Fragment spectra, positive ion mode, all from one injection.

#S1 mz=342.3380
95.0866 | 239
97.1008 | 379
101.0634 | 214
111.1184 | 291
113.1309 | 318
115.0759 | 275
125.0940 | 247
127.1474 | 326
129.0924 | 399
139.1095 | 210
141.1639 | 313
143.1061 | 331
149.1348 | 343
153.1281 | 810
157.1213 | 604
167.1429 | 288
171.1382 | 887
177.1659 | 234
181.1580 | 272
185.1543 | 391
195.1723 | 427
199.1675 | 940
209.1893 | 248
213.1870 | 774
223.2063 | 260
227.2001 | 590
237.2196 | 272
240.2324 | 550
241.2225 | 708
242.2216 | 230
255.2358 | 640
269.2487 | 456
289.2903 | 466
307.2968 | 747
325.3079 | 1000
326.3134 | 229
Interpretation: Tentative composition C21H44NO2+. Confidence 0.55. tR 784 s.

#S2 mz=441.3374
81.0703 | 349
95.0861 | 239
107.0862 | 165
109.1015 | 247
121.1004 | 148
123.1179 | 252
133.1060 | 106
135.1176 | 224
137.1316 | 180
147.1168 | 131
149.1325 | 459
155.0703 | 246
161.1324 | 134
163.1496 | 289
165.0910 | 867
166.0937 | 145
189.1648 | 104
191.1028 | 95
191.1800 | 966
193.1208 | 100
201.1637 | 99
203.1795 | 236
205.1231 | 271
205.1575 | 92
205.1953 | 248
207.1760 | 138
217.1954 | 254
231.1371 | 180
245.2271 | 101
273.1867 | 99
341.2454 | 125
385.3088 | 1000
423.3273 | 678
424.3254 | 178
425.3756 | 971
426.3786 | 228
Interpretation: Likely formula C29H44O3 ([M+H]+, ion C29H45O3+). Class: Prenol lipids. Confidence 0.74. tR 764 s.
Candidates for C29H44O3 [M+H]+, with the chance of each: Vatiquinone, CC(C)=CCCC(C)=CCCC(C)=CCCC(C)(O)CCC1=C(C)C(=O)C(C)=C(C)C1=O: 0.24 | 13'-hydroxy-alpha-tocotrienol, CC(=CCCC(C)=CCCC(C)=CCCC1(C)CCc2c(C)c(O)c(C)c(C)c2O1)CO: 0.06 | other: 0.70

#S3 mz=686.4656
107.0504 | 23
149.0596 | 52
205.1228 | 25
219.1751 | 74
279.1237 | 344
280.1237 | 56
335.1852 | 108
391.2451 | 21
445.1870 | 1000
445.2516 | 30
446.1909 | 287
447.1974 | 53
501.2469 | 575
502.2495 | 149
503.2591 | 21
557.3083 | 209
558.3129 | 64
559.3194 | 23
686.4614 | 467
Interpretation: Likely formula C40H60O8 ([M+NH4]+, ion C40H64NO8+). Confidence 0.74. tR 749 s.
Candidates for C40H60O8 [M+NH4]+, with the chance of each: CC(C)(C)c1cc(CCC(=O)OCC2(COC(=O)CCc3cc(C(C)(C)C)c(O)c(C(C)(C)C)c3)COCOC2)cc(C(C)(C)C)c1O (in silico): 0.17 | other: 0.83

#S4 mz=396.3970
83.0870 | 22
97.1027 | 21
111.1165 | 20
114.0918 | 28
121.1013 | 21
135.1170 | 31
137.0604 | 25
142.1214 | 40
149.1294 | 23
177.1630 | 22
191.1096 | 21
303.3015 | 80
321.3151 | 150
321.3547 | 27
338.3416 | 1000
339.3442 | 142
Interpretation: Tentative composition C24H50N3O+. Another ion of the same compound would help confirm this. Confidence 0.64. tR 766 s.

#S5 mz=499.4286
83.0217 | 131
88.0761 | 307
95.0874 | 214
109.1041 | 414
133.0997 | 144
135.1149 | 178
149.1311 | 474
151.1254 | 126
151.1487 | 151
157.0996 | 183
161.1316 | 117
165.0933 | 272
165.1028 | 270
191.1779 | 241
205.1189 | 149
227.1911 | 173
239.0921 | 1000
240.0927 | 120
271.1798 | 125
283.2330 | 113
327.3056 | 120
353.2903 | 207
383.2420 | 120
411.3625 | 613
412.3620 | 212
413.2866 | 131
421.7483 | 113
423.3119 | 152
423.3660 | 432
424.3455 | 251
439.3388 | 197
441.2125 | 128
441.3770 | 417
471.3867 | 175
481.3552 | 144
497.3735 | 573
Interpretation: Tentative composition C32H55N2O2+. Another ion of the same compound would help confirm this. tR 728 s.

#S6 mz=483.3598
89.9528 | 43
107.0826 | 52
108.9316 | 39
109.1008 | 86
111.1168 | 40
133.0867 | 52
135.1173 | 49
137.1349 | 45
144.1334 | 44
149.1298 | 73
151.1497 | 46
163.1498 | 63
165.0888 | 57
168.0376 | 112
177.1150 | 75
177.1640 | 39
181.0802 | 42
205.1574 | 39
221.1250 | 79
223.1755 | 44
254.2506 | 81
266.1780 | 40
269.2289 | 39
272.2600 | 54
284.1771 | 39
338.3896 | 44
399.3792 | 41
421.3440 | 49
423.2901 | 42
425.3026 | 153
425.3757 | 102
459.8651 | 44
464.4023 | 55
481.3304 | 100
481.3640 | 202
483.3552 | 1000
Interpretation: Low-mass fragments fit 151.1497 C11H19+, 111.1168 C8H15+. tR 776 s.

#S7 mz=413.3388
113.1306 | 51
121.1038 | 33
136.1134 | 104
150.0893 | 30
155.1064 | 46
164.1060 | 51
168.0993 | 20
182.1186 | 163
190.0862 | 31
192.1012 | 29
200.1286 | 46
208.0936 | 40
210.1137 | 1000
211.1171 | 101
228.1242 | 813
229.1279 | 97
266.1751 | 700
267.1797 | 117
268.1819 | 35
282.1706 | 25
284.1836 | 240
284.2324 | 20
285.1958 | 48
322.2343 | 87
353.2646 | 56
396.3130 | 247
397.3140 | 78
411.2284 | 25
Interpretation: Peaks explained: 228.1242 C11H18NO4+, 210.1137 C11H16NO3+. Likely formula C23H41NO4 ([M+NH4]+, ion C23H45N2O4+). Confidence 0.80. tR 597 s.

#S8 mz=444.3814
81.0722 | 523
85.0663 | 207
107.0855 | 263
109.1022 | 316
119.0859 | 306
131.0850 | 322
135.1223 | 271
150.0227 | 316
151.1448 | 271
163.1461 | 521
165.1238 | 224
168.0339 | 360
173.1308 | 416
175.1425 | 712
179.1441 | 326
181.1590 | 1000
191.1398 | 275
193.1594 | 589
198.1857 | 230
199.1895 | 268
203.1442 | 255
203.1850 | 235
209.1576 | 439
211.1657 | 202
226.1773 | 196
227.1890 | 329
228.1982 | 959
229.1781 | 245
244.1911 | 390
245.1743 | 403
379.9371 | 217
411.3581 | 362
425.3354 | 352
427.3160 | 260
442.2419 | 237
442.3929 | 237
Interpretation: Tentative composition C29H50NO2+. A better scan would help confirm this. Some main peaks are unassigned, so the spectrum may be mixed. tR 618 s.

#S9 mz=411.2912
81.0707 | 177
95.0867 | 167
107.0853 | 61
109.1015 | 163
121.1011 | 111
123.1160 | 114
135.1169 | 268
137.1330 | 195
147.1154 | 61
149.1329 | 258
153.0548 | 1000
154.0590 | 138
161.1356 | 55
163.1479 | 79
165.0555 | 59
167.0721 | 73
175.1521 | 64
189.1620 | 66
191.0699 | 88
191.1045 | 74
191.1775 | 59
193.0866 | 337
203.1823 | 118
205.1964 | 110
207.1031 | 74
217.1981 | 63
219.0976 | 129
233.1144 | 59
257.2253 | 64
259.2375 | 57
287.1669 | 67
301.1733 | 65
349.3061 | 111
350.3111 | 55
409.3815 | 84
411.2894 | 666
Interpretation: Tentative composition C27H39O3+. Confidence 0.81. tR 722 s.

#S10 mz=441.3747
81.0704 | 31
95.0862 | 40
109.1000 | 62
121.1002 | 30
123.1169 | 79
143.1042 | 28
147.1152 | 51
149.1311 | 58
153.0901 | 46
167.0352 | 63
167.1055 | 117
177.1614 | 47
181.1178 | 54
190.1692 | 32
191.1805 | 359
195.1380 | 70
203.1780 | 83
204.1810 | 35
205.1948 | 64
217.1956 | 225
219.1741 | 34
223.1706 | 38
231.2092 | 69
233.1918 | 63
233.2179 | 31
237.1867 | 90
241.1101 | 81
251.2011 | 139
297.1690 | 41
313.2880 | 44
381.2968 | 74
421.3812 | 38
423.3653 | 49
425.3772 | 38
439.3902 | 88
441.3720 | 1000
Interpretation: Likely formula C30H48O2 ([M+H]+, ion C30H49O2+). Confidence 0.80. tR 708 s.

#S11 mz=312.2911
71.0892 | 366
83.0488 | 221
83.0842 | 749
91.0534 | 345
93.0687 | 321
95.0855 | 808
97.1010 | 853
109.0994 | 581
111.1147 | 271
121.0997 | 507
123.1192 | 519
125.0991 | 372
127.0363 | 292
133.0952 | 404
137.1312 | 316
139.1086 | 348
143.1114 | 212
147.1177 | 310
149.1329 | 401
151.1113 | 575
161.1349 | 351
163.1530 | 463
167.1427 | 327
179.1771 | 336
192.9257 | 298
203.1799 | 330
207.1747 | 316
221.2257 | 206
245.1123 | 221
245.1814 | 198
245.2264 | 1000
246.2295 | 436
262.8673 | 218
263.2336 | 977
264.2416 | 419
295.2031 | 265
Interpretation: Tentative composition C19H38NO2+. Confidence 0.55. tR 747 s.
Candidates for C19H37NO2 [M+H]+, with the chance of each: [(Z)-octadec-9-enyl] carbamate, CCCCCCCCC=CCCCCCCCCOC(N)=O: 0.07 | aminomethyl (Z)-octadec-9-enoate, CCCCCCCCC=CCCCCCCCC(=O)OCN: 0.03 | other: 0.90

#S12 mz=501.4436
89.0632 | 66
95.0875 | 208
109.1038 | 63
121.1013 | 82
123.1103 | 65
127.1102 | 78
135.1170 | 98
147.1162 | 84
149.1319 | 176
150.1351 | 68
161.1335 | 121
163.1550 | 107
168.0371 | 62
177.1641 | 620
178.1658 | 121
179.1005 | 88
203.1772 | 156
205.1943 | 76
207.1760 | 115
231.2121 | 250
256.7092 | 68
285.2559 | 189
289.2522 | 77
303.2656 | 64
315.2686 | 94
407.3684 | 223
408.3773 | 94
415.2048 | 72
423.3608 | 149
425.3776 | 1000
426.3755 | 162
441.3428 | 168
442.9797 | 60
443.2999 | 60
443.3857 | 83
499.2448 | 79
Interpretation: Candidate ion formulas, none certain: C32H57N2O2+ (78% of fragment height). tR 786 s.

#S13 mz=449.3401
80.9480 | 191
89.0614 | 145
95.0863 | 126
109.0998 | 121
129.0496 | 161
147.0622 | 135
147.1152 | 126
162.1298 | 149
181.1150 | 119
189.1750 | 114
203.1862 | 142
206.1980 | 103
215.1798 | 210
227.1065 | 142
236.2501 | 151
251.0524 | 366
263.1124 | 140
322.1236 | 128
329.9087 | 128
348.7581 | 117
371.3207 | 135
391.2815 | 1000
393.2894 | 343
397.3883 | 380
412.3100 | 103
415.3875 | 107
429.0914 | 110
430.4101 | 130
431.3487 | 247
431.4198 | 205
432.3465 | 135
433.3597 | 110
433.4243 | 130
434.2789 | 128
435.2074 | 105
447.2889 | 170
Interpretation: Tentative composition C29H46NaO2+. Another ion of the same compound would help confirm this. Some main peaks are unassigned, so the spectrum may be mixed. tR 797 s.

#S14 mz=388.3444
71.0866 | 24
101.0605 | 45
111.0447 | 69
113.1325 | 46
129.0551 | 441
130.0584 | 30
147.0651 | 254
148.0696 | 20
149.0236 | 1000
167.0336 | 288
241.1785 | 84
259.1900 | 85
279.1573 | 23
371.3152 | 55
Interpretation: Peaks explained: 259.1900 C14H27O4+, 147.0651 C6H11O4+, 129.0551 C6H9O3+. Composition C22H46NO4+; not identified further. tR 797 s.

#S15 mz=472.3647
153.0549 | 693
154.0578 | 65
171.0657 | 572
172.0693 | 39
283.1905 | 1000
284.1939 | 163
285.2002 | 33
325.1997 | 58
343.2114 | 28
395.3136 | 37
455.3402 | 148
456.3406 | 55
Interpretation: Likely formula C26H46O6 ([M+NH4]+, ion C26H50NO6+). Confidence 0.73. tR 774 s.

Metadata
Organism or sample type: Euphorbia platyclada
Mass spectrometer: Maxis II q-TOF
Preparation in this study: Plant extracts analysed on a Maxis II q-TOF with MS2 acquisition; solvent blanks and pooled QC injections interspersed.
Material: stem
Data set: Various plant parts
Accession: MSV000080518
